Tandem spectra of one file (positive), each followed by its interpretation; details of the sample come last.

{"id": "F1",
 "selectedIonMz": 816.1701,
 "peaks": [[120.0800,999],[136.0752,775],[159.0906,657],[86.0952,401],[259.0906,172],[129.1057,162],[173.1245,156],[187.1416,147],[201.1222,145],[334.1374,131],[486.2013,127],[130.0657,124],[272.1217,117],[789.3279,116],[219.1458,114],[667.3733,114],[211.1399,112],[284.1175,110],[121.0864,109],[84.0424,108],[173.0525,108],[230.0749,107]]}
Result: Low-mass fragments fit 130.0657 C9H8N+, 121.0864 C5H13O3+. Observed at 325 s.

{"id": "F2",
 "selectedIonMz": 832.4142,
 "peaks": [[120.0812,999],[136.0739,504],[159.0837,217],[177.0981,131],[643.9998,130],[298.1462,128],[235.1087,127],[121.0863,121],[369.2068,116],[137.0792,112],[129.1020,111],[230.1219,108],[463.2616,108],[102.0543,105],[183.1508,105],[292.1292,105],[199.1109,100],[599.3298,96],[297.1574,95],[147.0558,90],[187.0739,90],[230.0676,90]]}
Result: Low-mass fragments fit 120.0812 C8H10N+, 102.0543 C4H8NO2+. Observed at 352 s.

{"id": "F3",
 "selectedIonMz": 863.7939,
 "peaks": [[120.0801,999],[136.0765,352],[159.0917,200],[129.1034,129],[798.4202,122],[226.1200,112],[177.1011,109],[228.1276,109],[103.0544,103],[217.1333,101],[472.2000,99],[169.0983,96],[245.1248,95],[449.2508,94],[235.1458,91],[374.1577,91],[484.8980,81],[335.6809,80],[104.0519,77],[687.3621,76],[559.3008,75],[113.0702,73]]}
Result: Low-mass fragments fit 159.0917 C10H11N2+, 120.0801 C8H10N+, 103.0544 C8H7+. Observed at 353 s.

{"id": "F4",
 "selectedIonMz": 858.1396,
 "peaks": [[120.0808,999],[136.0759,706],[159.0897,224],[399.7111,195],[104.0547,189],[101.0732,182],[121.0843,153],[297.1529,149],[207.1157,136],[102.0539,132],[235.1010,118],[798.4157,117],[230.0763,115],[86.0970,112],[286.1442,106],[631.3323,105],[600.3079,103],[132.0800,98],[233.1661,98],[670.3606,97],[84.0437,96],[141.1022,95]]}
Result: Low-mass fragments fit 141.1022 C7H13N2O+, 136.0759 C8H10NO+, 120.0808 C8H10N+, 86.0970 C5H12N+, 84.0437 C4H6NO+. Observed at 356 s.

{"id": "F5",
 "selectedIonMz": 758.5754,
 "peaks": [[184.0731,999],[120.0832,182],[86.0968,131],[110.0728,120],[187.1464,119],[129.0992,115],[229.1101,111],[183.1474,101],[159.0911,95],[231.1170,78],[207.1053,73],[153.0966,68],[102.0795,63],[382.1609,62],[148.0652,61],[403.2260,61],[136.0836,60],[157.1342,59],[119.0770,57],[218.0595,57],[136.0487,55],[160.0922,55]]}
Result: Low-mass fragments fit 159.0911 C10H11N2+, 157.1342 C8H17N2O+, 86.0968 C5H12N+. Observed at 363 s.

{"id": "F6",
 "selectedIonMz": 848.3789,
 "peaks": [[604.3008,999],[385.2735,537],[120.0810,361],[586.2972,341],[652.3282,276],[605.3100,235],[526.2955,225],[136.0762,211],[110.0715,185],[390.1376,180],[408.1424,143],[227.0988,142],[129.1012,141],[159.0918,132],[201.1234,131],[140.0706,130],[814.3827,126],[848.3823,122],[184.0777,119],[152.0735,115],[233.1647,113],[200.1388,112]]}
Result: Low-mass fragments fit 159.0918 C10H11N2+, 140.0706 C7H10NO2+, 136.0762 C8H10NO+, 120.0810 C8H10N+, 110.0715 C5H8N3+. Observed at 364 s.

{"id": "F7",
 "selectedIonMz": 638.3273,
 "peaks": [[361.2727,999,"C23H37O3+"],[362.2786,386],[203.1797,303,"C15H23+"],[269.2254,299,"C20H29+"],[261.0364,238,"C6H14O9P+"],[155.0099,235,"C3H8O5P+"],[98.9821,181],[287.2353,149],[335.0661,145],[129.0542,114,"C6H9O3+"],[185.1274,108],[119.0862,106,"C9H11+"],[189.1641,106,"C14H21+"],[317.0609,105],[171.1115,104],[243.2110,102,"C18H27+"],[176.0882,97],[337.2700,93],[163.1449,91],[95.0852,84,"C7H11+"],[133.1037,82],[140.0732,77]]}
Result: A weak lead: LPI 20:4, C29H49O12P, [M+NH4]+. Observed at 380 s.

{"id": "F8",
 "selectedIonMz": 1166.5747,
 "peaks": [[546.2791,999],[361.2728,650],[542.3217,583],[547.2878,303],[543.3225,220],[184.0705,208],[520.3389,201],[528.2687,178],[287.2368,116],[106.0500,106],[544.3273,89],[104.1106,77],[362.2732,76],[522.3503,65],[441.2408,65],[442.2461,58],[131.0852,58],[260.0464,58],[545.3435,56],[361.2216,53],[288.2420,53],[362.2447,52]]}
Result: Low-mass fragments fit 131.0852 C10H11+, 106.0500 C3H8NO3+. Observed at 381 s.

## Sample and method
Species: Mus musculus
Mass spectrometer: maXis
Background: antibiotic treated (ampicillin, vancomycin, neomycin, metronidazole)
Health: healthy
Material: liver
Method: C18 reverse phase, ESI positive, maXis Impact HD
Treatment: gavage of Glycocholic acid
Extract: methanol-water (7:3)
Data set: Antibiotic Mice All Tissue
